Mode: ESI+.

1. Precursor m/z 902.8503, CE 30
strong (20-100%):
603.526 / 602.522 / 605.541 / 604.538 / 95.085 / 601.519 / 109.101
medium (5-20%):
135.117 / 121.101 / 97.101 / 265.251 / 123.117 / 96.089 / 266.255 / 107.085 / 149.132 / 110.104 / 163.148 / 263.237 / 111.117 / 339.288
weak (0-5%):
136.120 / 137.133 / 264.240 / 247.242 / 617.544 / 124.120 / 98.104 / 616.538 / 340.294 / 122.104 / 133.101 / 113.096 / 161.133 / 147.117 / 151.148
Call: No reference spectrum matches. No formula scored well. Small ions: 135.117 C10H15+, 109.101 C8H13+, 95.085 C7H11+. Elutes at 1258 s.

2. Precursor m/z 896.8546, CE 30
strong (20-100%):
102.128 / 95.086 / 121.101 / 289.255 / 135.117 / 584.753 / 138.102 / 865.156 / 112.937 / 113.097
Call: Tentative composition C56H112NO6+. The selected precursor is its M+2 isotope peak. Elutes at 1257 s.

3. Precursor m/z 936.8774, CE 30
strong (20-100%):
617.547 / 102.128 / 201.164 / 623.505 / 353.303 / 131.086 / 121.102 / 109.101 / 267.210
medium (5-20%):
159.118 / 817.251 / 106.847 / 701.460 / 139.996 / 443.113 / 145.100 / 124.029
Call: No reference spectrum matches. No formula scored well. Small ions: 109.101 C8H13+, 102.128 C6H16N+. The spectrum may be mixed. Elutes at 1257 s.

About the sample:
Organism or sample type: Caenorhabditis elegans
Instrument: Thermo Orbitrap ID-X Tribrid
Run details: material: whole worms (day 1 adults); time: day 1 adult; medium: NGM plates with OP50, 51 mM NaCl; genotype: wild type; method: positive mode lipidomics, C18; chromatography: Reversed phase; Thermo Accucore Vanquish C18+ UHPLC (100 x 2.1mm, 1.5um)
Title: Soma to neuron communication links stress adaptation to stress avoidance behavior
